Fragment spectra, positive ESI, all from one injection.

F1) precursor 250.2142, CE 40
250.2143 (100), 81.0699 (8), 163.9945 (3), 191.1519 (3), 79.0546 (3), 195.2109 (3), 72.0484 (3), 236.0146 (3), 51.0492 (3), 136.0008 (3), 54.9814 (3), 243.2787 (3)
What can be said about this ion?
Composition C14H29NNaO+; not identified further. Another ion of the same compound would help confirm this. RT 554 s.

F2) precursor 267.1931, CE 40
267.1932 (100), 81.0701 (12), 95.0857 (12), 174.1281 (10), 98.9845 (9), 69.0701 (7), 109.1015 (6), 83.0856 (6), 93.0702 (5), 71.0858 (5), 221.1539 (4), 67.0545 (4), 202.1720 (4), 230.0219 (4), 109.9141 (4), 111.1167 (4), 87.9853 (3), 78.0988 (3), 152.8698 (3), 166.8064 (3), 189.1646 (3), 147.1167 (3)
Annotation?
No formula scored well. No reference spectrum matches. RT 543 s.

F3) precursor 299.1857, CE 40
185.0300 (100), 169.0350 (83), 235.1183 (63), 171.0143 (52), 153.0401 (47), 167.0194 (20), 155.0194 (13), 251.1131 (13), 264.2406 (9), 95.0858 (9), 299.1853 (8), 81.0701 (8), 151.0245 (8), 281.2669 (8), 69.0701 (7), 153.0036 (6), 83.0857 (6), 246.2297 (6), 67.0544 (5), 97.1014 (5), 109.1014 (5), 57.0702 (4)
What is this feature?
Ion formula probably C16H27O5+. The call may need more than this one scan. Much of the strong signal is not assigned to this ion. The spectrum may be mixed. RT 542 s.

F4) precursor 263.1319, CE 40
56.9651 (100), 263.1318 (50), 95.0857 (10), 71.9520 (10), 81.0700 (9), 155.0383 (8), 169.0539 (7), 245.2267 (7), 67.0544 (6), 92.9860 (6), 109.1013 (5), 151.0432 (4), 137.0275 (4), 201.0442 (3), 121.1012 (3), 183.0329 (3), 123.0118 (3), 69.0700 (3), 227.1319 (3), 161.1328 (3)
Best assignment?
No formula scored well. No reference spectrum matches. RT 546 s.

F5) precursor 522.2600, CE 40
479.2175 (100, C23H37NaO7P+ (loss of C2H5N)), 522.2603 (35, C25H42NNaO7P+ (precursor)), 461.2067 (22, C23H35NaO6P+ (loss of C2H7NO)), 120.9663 (9), 195.0032 (8, C3H9NaO6P+), 91.0545 (5, C7H7+), 399.2506 (5), 93.0700 (4), 67.0545 (4), 79.0544 (4), 176.9928 (3)
What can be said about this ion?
Tentatively the lipid LPE 20:5 (C25H42NO7P, [M+Na]+). RT 547 s.

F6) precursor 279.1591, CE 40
149.0236 (100, C8H5O3+ (loss of C8H18O)), 167.0858 (37, C13H11+ (loss of C3H12O4)), 223.0756 (35), 251.0704 (34), 195.0808 (25, C14H11O+ (loss of C2H12O3)), 81.0701 (18, C6H9+ (loss of C10H14O4)), 67.0544 (15, C5H7+), 95.0857 (15, C7H11+ (loss of C9H12O4)), 178.0780 (14, C14H10+•), 104.1072 (13), 184.0737 (12, C9H12O4+•), 177.0702 (9, C14H9+ (loss of C2H14O4)), 86.0966 (8), 93.0701 (7, C7H9+ (loss of C9H14O4)), 233.0597 (7), 57.0702 (7, C4H9+), 56.9651 (6), 165.0701 (6, C13H9+ (loss of C3H14O4)), 109.1013 (6, C8H13+ (loss of C8H10O4)), 152.0621 (6), 240.0995 (6), 219.0572 (6)
What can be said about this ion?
C16H23O4+; most likely C16H22O4 as [M+H]+. No structure assigned. Likely class: Benzene and substituted derivatives. The spectrum may be mixed. RT 548 s.
Candidates for C16H22O4 [M+H]+, with the chance of each: 0.30 Dibutyl phthalate, CCCCOC(=O)c1ccccc1C(=O)OCCCC | 0.08 Diisobutyl phthalate, CC(C)COC(=O)c1ccccc1C(=O)OCC(C)C | 0.07 di-sec-butyl phthalate, CCC(C)OC(=O)c1ccccc1C(=O)OC(C)CC | 0.05 Di-tert-butyl phthalate, CC(C)(C)OC(=O)c1ccccc1C(=O)OC(C)(C)C | 0.50 other

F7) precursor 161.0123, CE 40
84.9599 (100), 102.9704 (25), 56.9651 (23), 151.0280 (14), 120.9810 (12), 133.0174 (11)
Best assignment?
Likely calcium adduct ion: CaC4H9O4+. RT 543 s.

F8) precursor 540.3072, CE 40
104.1071 (100, C5H14NO+), 481.2331 (67, C23H39NaO7P+ (loss of C3H9N)), 540.3073 (32, C26H48NNaO7P+ (precursor)), 86.0966 (18, C5H12N+), 146.9820 (15, C2H5NaO4P+), 81.0701 (3), 60.0810 (3)
Best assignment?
C26H48NNaO7P+; most likely C26H48NO7P as [M+Na]+. No structure assigned. Likely class: Glycerophospholipids. RT 547 s.

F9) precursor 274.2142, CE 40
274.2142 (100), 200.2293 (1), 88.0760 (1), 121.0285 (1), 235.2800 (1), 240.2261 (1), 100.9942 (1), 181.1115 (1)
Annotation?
Composition C16H29NNaO+; not identified further. Another ion of the same compound would help confirm this. RT 549 s.

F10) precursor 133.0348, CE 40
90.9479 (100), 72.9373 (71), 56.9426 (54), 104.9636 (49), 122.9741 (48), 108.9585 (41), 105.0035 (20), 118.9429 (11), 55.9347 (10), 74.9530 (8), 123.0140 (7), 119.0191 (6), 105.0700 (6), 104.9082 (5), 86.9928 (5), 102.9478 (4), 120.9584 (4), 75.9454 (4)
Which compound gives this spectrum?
Likely inorganic or metal-containing ion. The spectrum may be mixed. RT 549 s.

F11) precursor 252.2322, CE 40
252.2323 (100, C16H30NO+ (precursor)), 235.2058 (70, C16H27O+ (loss of NH3)), 217.1953 (65, C16H25+ (loss of H2O + NH3)), 95.0857 (56, C7H11+ (loss of C9H19NO)), 81.0700 (52, C6H9+ (loss of C10H21NO)), 69.0700 (35, C5H9+ (loss of C11H21NO)), 67.0544 (30, C5H7+ (loss of C11H23NO)), 109.1014 (30, C8H13+ (loss of C8H17NO)), 83.0856 (28, C6H11+ (loss of C10H19NO)), 55.0546 (23, C4H7+ (loss of C12H23NO)), 137.1327 (20, C10H17+ (loss of C6H13NO)), 123.1170 (19, C9H15+ (loss of C7H15NO)), 133.1013 (17, C10H13+ (loss of C6H17NO)), 151.1483 (16, C11H19+ (loss of C5H11NO)), 121.1014 (16, C9H13+ (loss of C7H17NO)), 97.1013 (15, C7H13+ (loss of C9H17NO)), 147.1172 (15), 135.1170 (14, C10H15+ (loss of C6H15NO)), 161.1329 (12), 114.0916 (11, C6H12NO+ (loss of C10H18)), 119.0859 (11, C9H11+ (loss of C7H19NO)), 93.0701 (11, C7H9+ (loss of C9H21NO))
Annotation?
C16H30NO+; most likely C16H29NO as [M+H]+. No structure assigned. RT 548 s.

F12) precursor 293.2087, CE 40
293.2088 (100, C16H30NaO3+ (precursor)), 95.0857 (57, C7H11+ (loss of C9H19NaO3)), 81.0700 (57, C6H9+), 67.0544 (47, C5H7+), 109.1014 (23, C8H13+ (loss of C8H17NaO3)), 123.1170 (12, C9H15+ (loss of C7H15NaO3)), 158.0966 (12), 79.0544 (9, C6H7+), 93.0701 (9, C7H9+), 137.1327 (8, C10H17+ (loss of C6H13NaO3)), 121.1015 (7, C9H13+ (loss of C7H17NaO3)), 243.2108 (7), 261.2216 (6), 107.0857 (6, C8H11+ (loss of C8H19NaO3)), 135.1170 (6, C10H15+ (loss of C6H15NaO3)), 219.1171 (5), 173.1328 (5, C13H17+ (loss of C3H13NaO3)), 91.0543 (5, C7H7+), 151.1483 (5, C11H19+ (loss of C5H11NaO3)), 69.0701 (5, C5H9+), 161.1325 (4, C12H17+ (loss of C4H13NaO3)), 219.1743 (4, C15H23O+ (loss of CH7NaO2))
What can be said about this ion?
C16H30NaO3+; most likely C16H30O3 as [M+Na]+. No structure assigned. Likely class: Fatty Acyls. Another ion of the same compound would help confirm this. RT 552 s.

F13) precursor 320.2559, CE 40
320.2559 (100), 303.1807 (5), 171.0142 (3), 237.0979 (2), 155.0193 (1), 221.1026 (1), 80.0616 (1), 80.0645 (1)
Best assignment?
Composition C18H35NNaO2+; not identified further. Another ion of the same compound would help confirm this. RT 542 s.

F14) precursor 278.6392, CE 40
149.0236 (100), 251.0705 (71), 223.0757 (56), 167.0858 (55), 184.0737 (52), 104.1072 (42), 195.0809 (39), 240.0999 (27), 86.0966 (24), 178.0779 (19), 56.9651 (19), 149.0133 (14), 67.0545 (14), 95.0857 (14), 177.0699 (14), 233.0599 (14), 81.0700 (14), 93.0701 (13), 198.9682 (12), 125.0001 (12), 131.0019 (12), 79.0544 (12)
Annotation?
No formula scored well. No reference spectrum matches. The spectrum may be mixed. RT 549 s.

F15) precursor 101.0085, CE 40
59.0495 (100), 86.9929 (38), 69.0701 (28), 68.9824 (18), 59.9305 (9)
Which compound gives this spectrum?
Likely magnesium adduct ion: MgC2H5O3+. A better scan would help confirm this. The spectrum may be mixed. RT 548 s.

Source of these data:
Source: Mus musculus
Instrument: Thermo Q Exactive HF hybrid Orbitrap
Treatment: cold exposure 4 C
Genotype: wild type
Time: 2 days
Method: positive mode, BEH C18
Material: brown adipose tissue
Dataset: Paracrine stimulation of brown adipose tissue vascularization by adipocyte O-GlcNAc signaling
